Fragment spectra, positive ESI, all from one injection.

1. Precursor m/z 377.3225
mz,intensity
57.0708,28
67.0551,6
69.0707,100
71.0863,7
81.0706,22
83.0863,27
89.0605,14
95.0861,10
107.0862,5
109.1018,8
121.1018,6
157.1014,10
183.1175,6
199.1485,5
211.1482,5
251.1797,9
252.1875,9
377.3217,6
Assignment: Small ions: 157.1014 C12H13+, 109.1018 C8H13+, 95.0861 C7H11+, 89.0605 C4H9O2+, 83.0863 C6H11+, 81.0706 C6H9+, 71.0863 C5H11+. No confident formula. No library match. RT = 8.6 min

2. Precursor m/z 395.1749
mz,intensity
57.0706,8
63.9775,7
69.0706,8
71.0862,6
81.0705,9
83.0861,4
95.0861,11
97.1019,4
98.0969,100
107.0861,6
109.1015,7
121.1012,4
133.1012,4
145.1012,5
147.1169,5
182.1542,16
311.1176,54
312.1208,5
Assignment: Small ions: 109.1015 C8H13+, 107.0861 C8H11+, 98.0969 C6H12N+, 95.0861 C7H11+, 81.0705 C6H9+, 71.0862 C5H11+, 69.0706 C5H9+, 57.0706 C4H9+. No confident formula. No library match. RT = 8.6 min

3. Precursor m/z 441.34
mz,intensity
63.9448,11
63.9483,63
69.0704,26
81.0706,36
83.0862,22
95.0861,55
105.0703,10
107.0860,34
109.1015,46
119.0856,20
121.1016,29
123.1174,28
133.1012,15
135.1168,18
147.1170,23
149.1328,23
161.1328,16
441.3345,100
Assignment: Small ions: 149.1328 C11H17+, 147.1170 C11H15+, 123.1174 C9H15+, 109.1015 C8H13+, 107.0860 C8H11+, 95.0861 C7H11+, 81.0706 C6H9+, 69.0704 C5H9+. No confident formula. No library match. RT = 8.6 min

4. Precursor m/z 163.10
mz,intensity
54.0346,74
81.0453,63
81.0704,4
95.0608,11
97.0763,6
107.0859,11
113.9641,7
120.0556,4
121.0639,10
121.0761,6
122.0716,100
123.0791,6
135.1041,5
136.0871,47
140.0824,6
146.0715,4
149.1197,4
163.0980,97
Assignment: Small ions: 122.0716 C6H8N3+, 107.0859 C8H11+, 95.0608 C5H7N2+, 81.0453 C4H5N2+. No confident formula. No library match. RT = 8.6 min

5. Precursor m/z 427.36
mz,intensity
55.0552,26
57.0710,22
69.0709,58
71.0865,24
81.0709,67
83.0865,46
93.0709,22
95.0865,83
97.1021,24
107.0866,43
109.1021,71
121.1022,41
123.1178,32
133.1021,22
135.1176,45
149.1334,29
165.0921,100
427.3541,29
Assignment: No confident formula. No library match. RT = 8.7 min

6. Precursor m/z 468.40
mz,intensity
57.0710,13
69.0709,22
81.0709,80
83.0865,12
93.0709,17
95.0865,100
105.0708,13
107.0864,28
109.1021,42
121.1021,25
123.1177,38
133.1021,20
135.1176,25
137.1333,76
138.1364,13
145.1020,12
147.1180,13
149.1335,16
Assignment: Small ions: 137.1333 C10H17+. No confident formula. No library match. RT = 8.7 min

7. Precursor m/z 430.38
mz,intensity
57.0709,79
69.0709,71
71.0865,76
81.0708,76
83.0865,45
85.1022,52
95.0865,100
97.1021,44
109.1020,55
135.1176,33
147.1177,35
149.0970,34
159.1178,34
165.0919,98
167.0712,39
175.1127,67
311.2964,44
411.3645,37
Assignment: Small ions: 167.0712 C9H11O3+. No confident formula. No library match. RT = 8.7 min

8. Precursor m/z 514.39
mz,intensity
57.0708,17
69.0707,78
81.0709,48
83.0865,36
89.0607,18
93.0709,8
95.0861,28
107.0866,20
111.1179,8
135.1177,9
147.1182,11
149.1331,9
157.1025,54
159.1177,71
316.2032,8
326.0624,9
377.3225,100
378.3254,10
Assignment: Small ions: 159.1177 C12H15+, 149.1331 C11H17+, 95.0861 C7H11+. No confident formula. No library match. RT = 8.7 min

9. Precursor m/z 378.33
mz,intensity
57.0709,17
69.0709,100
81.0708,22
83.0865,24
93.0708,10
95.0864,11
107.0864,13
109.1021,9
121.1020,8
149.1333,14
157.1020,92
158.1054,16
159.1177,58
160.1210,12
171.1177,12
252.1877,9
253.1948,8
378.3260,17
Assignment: Small ions: 171.1177 C13H15+, 159.1177 C12H15+, 157.1020 C12H13+, 149.1333 C11H17+. No confident formula. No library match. RT = 8.7 min

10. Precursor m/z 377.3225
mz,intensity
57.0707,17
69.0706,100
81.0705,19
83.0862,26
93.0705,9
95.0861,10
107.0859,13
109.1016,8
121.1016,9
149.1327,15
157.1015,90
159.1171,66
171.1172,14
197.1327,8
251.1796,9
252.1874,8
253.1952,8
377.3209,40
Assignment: Small ions: 171.1172 C13H15+, 159.1171 C12H15+, 157.1015 C12H13+, 149.1327 C11H17+, 107.0859 C8H11+, 83.0862 C6H11+, 81.0705 C6H9+, 69.0706 C5H9+. No confident formula. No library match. RT = 8.7 min

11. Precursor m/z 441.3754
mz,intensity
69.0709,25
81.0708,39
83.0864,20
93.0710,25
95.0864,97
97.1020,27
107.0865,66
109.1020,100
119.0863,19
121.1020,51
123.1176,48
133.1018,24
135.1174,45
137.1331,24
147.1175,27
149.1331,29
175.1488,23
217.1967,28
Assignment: Small ions: 149.1331 C11H17+, 147.1175 C11H15+, 137.1331 C10H17+, 133.1018 C10H13+, 123.1176 C9H15+, 119.0863 C9H11+, 97.1020 C7H13+. No confident formula. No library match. RT = 8.7 min

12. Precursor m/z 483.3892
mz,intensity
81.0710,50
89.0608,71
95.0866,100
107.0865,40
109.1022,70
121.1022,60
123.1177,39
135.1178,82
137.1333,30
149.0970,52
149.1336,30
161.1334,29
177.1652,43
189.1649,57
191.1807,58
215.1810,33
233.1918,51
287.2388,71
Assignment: Small ions: 137.1333 C10H17+. No confident formula. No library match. RT = 8.7 min

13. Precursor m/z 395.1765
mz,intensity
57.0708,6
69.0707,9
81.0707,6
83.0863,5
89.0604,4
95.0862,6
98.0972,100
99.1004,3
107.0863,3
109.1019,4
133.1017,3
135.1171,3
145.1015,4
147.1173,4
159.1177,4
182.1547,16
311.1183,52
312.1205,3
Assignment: Small ions: 98.0972 C6H12N+, 95.0862 C7H11+. No confident formula. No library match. RT = 8.7 min

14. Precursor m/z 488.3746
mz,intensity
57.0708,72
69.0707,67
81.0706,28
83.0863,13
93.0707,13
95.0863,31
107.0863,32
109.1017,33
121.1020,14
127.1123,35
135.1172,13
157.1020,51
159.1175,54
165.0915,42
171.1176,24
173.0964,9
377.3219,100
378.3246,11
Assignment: Small ions: 165.0915 C10H13O2+, 159.1175 C12H15+, 157.1020 C12H13+, 127.1123 C8H15O+, 109.1017 C8H13+, 107.0863 C8H11+, 95.0863 C7H11+, 81.0706 C6H9+. No confident formula. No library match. RT = 8.8 min

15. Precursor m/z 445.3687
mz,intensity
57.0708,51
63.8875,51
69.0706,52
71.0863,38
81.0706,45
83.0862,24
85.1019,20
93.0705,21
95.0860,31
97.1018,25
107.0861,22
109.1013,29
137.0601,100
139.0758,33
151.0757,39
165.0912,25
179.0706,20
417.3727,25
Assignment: Small ions: 151.0757 C9H11O2+, 139.0758 C8H11O2+, 137.0601 C8H9O2+, 109.1013 C8H13+, 97.1018 C7H13+, 95.0860 C7H11+, 81.0706 C6H9+, 69.0706 C5H9+. No confident formula. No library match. RT = 8.8 min

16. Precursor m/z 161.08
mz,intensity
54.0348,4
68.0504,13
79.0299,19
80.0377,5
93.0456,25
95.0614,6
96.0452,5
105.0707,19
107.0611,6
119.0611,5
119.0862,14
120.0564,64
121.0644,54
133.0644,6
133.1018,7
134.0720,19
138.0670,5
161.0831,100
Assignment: Small ions: 107.0611 C6H7N2+. No confident formula. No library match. RT = 8.8 min

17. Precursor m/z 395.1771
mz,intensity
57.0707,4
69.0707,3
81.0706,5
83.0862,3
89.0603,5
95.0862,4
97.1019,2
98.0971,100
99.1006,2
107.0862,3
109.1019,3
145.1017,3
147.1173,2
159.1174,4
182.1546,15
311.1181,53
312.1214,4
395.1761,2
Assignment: Small ions: 98.0971 C6H12N+, 89.0603 C4H9O2+. No confident formula. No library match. RT = 8.8 min

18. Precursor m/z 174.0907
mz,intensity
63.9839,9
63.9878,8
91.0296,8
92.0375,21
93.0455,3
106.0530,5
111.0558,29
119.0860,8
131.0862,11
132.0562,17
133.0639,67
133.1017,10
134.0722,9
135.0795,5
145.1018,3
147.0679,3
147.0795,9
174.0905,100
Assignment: Small ions: 131.0862 C10H11+, 119.0860 C9H11+. No confident formula. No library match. RT = 8.8 min

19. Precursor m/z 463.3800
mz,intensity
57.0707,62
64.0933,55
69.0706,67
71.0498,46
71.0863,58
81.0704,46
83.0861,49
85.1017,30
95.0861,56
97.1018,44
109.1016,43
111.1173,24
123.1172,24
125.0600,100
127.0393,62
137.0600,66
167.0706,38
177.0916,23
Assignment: Small ions: 127.0393 C6H7O3+, 125.0600 C7H9O2+, 95.0861 C7H11+, 83.0861 C6H11+, 81.0704 C6H9+, 71.0863 C5H11+, 71.0498 C4H7O+, 69.0706 C5H9+. No confident formula. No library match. RT = 8.8 min

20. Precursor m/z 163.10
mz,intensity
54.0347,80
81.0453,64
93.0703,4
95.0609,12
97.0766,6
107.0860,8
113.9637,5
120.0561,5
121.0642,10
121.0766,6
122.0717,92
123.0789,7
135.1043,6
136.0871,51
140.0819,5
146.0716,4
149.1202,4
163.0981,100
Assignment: Small ions: 136.0871 C7H10N3+, 122.0717 C6H8N3+, 121.0766 C7H9N2+, 120.0561 C6H6N3+, 107.0860 C8H11+, 95.0609 C5H7N2+, 81.0453 C4H5N2+. No confident formula. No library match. RT = 8.8 min

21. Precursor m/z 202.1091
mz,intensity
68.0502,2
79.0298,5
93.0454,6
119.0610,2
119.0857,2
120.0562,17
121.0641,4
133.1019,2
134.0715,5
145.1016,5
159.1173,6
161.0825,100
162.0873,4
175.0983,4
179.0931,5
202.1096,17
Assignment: Small ions: 161.0825 C8H9N4+, 145.1016 C11H13+, 93.0454 C5H5N2+. No confident formula. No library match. RT = 8.8 min

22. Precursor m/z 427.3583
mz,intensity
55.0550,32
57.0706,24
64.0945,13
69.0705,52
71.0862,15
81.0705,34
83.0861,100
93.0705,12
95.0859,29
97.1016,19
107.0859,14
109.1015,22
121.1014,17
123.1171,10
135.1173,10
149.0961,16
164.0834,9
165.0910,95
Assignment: Small ions: 149.0961 C10H13O+, 109.1015 C8H13+, 97.1016 C7H13+, 95.0859 C7H11+, 83.0861 C6H11+, 81.0705 C6H9+, 69.0705 C5H9+, 57.0706 C4H9+. No confident formula. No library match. RT = 8.8 min

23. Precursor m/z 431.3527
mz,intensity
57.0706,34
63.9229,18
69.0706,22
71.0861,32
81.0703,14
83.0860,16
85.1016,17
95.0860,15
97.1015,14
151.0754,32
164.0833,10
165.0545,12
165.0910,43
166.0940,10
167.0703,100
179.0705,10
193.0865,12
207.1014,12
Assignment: Small ions: 97.1015 C7H13+, 95.0860 C7H11+, 85.1016 C6H13+, 83.0860 C6H11+, 81.0703 C6H9+, 71.0861 C5H11+, 69.0706 C5H9+, 57.0706 C4H9+. No confident formula. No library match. RT = 8.8 min

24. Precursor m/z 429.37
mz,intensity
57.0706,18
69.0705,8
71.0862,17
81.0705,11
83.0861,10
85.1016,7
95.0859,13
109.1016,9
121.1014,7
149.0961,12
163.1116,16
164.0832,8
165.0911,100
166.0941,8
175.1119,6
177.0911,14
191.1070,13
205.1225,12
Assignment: Small ions: 163.1116 C11H15O+, 149.0961 C10H13O+, 109.1016 C8H13+, 95.0859 C7H11+, 83.0861 C6H11+, 81.0705 C6H9+, 71.0862 C5H11+, 69.0705 C5H9+. No confident formula. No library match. RT = 8.8 min

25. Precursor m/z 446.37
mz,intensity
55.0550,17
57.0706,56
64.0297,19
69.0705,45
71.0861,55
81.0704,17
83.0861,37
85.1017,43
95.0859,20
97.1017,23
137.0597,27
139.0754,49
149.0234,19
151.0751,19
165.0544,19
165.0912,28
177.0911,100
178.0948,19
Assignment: Small ions: 97.1017 C7H13+, 95.0859 C7H11+, 85.1017 C6H13+, 83.0861 C6H11+, 81.0704 C6H9+, 71.0861 C5H11+, 69.0705 C5H9+, 55.0550 C4H7+. No confident formula. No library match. RT = 8.8 min

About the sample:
Species: Euphorbiaceae
MS platform: Q-Exactive Plus
Preparation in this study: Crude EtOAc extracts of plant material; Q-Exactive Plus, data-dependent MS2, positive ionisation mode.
Sample metadata: material: plant crude extract; setting: New Caledonia; method: Q-Exactive Plus, ddMS2, positive mode; extract: ethyl acetate
Project: New Caledonian Euphorbiaceae part1
